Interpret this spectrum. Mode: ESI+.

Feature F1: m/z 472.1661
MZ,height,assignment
148.061,22,C5H10NO4+
156.068,23,
174.077,40,C7H12NO4+
189.084,19,
203.077,22,
223.143,25,
225.124,18,
226.073,32,C10H12NO5+
227.076,23,C7H15O8+
228.082,20,
240.084,28,
245.088,18,C7H17O9+
246.097,33,C10H16NO6+
256.083,22,C11H14NO6+
274.092,69,C11H16NO7+
288.110,44,C12H18NO7+
292.107,43,
298.095,19,
305.111,25,
306.117,25,C12H20NO8+
316.102,45,
319.150,22,
322.173,20,
334.111,56,C13H20NO9+
358.113,23,C15H20NO9+
418.135,100,C17H24NO11+ loss of 3 H2O
436.145,88,C17H26NO12+ loss of 2 H2O
437.146,32,
-> Ion formula probably C17H30NO14+. Elutes at 119 s.
Possible structures for C17H29NO14 [M+H]+ (probability): Glycan 6-Sialylgalactose, CC(=O)NC1C(O)CC(OCC(O)C(O)C(O)C(O)C=O)(C(=O)O)OC1C(O)C(O)CO, p=0.18 | CC(=O)NC1C(O)CC(OC2C(O)C(O)OC(CO)C2O)(C(=O)O)OC1C(O)C(O)CO, p=0.15 | CC(=O)NC1C(O)CC(OC2OC(CO)C(O)C(O)C2O)(C(=O)O)OC1C(O)C(O)CO, p=0.04 | CC(=O)NC1C(O)CC(OC(C(O)C=O)C(O)C(O)CO)(C(=O)O)OC1C(O)C(O)CO, p=0.04 | something else, p=0.59

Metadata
Organism listed for the study: Colostethus panamansis
Instrument: maXis
Study design: Bacterial isolates cultured from the skin of Panamanian rocket frogs were extracted and profiled by LC-MS/MS to map metabolites onto a 3D frog model. Isolates come from dorsal and ventral body regions of four frogs. Controls include an R2A medium blank and pure compounds.
Run details: medium: R2A broth; extract: ethyl acetate; setting: dorsal skin
Title: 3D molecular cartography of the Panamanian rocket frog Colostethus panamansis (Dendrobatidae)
